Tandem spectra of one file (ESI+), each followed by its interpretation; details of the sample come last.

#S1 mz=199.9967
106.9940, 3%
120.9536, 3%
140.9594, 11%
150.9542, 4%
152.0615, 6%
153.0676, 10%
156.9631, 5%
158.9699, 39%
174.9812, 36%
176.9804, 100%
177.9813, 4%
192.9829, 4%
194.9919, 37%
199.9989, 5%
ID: Reads as inorganic or metal-containing ion. It comes off at 5.3 min.

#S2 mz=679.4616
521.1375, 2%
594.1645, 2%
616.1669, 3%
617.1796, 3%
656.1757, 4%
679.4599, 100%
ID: Ion formula probably C33H68NaO12+. Another ion of the same compound would help confirm this. It comes off at 5.9 min.

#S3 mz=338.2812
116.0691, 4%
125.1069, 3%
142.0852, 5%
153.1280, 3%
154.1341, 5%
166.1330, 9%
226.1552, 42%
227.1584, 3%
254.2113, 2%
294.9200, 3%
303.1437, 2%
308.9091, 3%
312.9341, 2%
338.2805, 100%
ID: By mass alone: 154.1341 C8H16N3+, 153.1280 C10H17O+, 125.1069 C7H13N2+. Ranked ion formulas (unconfirmed): C19H36N3O2+, score 0.11. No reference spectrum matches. It comes off at 5.0 min.

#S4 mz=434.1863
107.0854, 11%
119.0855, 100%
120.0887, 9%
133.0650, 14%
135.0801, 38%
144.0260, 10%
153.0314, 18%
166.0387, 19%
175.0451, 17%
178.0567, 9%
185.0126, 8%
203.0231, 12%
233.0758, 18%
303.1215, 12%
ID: By mass alone: 119.0855 C9H11+, 107.0854 C8H11+. Formula: undetermined. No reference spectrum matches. It comes off at 5.7 min.

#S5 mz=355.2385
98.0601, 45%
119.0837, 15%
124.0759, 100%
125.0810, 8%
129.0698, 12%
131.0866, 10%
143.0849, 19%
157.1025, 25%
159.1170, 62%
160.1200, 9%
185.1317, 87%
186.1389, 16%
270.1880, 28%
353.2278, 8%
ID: Ion formula probably C22H31N2O2+. It comes off at 5.1 min.
Fragment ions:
98.0601 = C5H8NO+
124.0759 = C7H10NO+
129.0698 = C10H9+
143.0849 = C11H11+
159.1170 = C12H15+
185.1317 = C14H17+

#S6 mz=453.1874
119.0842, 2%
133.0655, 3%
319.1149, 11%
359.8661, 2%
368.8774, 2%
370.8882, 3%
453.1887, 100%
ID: Ion formula probably C24H30NaO7+. This scan alone may not settle the call. It comes off at 5.6 min.
Fragment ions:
133.0655 = C9H9O+
319.1149 = C15H20NaO6+
453.1887 = C24H30NaO7+ (precursor)

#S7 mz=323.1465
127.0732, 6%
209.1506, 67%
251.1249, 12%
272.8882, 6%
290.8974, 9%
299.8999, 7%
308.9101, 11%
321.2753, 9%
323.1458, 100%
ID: Composition C15H24NaO6+; not identified further. This scan alone may not settle the call. It comes off at 5.4 min.
Fragment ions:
127.0732 = C5H12NaO2+
209.1506 = C11H22NaO2+
251.1249 = C12H20NaO4+ (C3H4O2 lost)
323.1458 = C15H24NaO6+ (precursor)

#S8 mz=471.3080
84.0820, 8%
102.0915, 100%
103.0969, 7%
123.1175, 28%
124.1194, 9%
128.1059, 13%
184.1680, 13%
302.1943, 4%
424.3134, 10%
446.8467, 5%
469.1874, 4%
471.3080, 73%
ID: Ion formula probably C24H43N2O7+. This scan alone may not settle the call. It comes off at 4.6 min.
Fragment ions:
102.0915 = C5H12NO+
123.1175 = C9H15+
471.3080 = C24H43N2O7+ (precursor)

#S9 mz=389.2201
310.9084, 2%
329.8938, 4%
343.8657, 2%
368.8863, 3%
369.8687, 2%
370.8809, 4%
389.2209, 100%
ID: Ion formula probably C23H30N2NaO2+. This scan alone may not settle the call. It comes off at 5.4 min.

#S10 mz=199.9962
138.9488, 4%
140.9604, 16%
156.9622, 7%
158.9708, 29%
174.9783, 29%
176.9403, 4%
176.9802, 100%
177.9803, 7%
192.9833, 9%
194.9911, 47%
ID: Reads as inorganic or metal-containing ion. It comes off at 5.9 min.

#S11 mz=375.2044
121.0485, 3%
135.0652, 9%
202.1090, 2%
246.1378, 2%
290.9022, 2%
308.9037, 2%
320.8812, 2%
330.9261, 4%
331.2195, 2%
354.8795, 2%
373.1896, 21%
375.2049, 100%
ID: Composition C22H28N2NaO2+; not identified further. Another ion of the same compound would help confirm this. It comes off at 4.7 min.

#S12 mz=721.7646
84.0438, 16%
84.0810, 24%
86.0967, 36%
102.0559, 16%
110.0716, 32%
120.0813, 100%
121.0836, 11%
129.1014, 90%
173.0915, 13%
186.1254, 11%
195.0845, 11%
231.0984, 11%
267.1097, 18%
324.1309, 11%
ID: By mass alone: 173.0915 C7H13N2O3+, 120.0813 C8H10N+, 86.0967 C5H12N+, 84.0810 C5H10N+, 84.0438 C4H6NO+. Formula: undetermined. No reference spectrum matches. It comes off at 4.4 min.

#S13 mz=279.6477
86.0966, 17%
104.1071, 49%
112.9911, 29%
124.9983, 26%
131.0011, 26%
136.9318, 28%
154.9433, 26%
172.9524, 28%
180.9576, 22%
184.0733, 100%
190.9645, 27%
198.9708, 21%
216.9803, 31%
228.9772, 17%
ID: Formula: undetermined. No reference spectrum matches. It comes off at 6.2 min.

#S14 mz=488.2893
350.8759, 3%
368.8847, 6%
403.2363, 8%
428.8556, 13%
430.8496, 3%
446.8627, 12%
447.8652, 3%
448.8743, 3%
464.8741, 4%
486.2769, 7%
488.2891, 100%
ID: Ion formula probably C28H39N3NaO3+. This scan alone may not settle the call. It comes off at 5.0 min.

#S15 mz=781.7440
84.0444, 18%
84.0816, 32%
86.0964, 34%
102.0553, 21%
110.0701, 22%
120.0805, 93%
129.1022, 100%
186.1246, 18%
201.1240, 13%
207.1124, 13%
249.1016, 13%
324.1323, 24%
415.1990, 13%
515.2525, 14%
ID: By mass alone: 129.1022 C6H13N2O+, 120.0805 C8H10N+, 102.0553 C4H8NO2+, 86.0964 C5H12N+, 84.0444 C4H6NO+. Formula: undetermined. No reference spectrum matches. It comes off at 4.5 min.

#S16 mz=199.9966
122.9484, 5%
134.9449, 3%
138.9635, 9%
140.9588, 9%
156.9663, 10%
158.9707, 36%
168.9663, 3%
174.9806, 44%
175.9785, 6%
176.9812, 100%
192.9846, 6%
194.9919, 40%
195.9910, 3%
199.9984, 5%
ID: Reads as inorganic or metal-containing ion. It comes off at 4.8 min.

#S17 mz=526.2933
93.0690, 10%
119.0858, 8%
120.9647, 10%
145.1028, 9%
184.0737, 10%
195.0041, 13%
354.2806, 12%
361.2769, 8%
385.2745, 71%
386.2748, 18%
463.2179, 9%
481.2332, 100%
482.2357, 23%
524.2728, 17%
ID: Ion formula probably C27H45NO7P+. It comes off at 6.2 min.
Fragment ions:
93.0690 = C7H9+
119.0858 = C9H11+
184.0737 = C5H15NO4P+
354.2806 = C24H36NO+
385.2745 = C25H37O3+
481.2332 = C25H38O7P+ (C2H7N lost)

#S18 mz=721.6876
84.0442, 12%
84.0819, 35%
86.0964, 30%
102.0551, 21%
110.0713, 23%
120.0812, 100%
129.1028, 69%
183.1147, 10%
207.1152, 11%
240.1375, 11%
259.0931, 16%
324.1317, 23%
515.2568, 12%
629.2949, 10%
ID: By mass alone: 129.1028 C6H13N2O+, 120.0812 C8H10N+, 110.0713 C5H8N3+, 102.0551 C4H8NO2+, 86.0964 C5H12N+, 84.0442 C4H6NO+. Formula: undetermined. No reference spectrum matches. It comes off at 4.4 min.

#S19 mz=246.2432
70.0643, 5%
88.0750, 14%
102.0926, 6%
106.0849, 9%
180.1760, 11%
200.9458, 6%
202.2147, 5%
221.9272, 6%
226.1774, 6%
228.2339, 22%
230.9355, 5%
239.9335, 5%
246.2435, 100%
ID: Composition C14H32NO2+; not identified further. This scan alone may not settle the call. It comes off at 4.5 min.

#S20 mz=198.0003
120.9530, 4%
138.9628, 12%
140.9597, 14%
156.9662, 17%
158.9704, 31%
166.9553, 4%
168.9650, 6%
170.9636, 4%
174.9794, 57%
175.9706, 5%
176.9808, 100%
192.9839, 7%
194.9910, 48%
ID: Reads as inorganic or metal-containing ion. It comes off at 4.4 min.

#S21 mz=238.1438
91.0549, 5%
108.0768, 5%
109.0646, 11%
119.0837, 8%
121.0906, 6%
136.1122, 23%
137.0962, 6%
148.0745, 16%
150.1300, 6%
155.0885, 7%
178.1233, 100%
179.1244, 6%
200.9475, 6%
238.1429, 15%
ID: Likely formula C13H19NO3 ([M+H]+, ion C13H20NO3+). It comes off at 4.9 min.
Fragment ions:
91.0549 = C7H7+
109.0646 = C7H9O+
136.1122 = C9H14N+
137.0962 = C9H13O+
178.1233 = C11H16NO+ (C2H4O2 lost)
238.1429 = C13H20NO3+ (precursor)

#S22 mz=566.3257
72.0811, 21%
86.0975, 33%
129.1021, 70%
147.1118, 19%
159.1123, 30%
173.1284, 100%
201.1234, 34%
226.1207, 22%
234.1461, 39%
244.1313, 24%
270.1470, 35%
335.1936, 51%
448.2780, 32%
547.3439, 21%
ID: By mass alone: 173.1284 C8H17N2O2+, 129.1021 C6H13N2O+, 72.0811 C4H10N+. Formula: undetermined. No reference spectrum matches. It comes off at 4.1 min.

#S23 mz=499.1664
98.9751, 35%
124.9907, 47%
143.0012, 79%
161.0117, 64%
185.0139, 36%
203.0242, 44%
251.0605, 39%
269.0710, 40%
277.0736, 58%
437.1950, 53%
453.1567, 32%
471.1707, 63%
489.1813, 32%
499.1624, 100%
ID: Reads as metal adduct ion. It comes off at 5.8 min.

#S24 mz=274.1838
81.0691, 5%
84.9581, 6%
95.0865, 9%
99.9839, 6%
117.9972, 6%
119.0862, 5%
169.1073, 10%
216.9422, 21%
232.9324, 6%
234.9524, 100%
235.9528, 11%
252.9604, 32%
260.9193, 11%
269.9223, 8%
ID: Reads as inorganic or metal-containing ion. It comes off at 4.7 min.

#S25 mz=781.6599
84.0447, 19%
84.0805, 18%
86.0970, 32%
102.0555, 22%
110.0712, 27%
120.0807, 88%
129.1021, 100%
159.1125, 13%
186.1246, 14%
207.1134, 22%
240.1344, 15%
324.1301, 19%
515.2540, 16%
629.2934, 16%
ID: By mass alone: 129.1021 C6H13N2O+, 120.0807 C8H10N+, 110.0712 C5H8N3+, 102.0555 C4H8NO2+, 86.0970 C5H12N+, 84.0805 C5H10N+, 84.0447 C4H6NO+. Formula: undetermined. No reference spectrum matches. It comes off at 4.4 min.

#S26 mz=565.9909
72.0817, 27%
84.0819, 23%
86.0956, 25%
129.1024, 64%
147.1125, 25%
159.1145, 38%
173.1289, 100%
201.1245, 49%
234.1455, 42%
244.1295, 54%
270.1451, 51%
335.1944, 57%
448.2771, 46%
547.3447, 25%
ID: By mass alone: 173.1289 C8H17N2O2+, 147.1125 C6H15N2O2+, 129.1024 C6H13N2O+. Formula: undetermined. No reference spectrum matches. It comes off at 4.1 min.

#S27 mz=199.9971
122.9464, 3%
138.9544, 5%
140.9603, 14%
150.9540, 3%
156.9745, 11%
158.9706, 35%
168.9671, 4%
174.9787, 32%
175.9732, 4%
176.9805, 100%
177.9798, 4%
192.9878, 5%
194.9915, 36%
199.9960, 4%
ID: Reads as inorganic or metal-containing ion. It comes off at 4.3 min.

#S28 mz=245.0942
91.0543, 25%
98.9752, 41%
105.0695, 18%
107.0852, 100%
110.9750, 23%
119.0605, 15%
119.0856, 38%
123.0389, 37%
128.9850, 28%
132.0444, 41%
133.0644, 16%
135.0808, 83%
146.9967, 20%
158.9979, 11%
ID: By mass alone: 135.0808 C9H11O+, 119.0856 C9H11+, 107.0852 C8H11+, 105.0695 C8H9+, 91.0543 C7H7+. Formula: undetermined. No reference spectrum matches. It comes off at 5.7 min.

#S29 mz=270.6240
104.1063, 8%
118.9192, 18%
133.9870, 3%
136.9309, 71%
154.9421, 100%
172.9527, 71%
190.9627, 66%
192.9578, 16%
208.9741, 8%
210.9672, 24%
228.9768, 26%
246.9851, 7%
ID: Reads as inorganic or metal-containing ion. It comes off at 6.2 min.

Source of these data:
Sample origin: Mus musculus
Instrument: impact
Study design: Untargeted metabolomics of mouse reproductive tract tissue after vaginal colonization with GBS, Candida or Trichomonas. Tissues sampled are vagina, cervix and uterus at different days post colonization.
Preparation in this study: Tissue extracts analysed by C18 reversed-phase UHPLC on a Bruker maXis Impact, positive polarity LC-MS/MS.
Sample: material: vagina; method: C18 RP-UHPLC positive maXis Impact
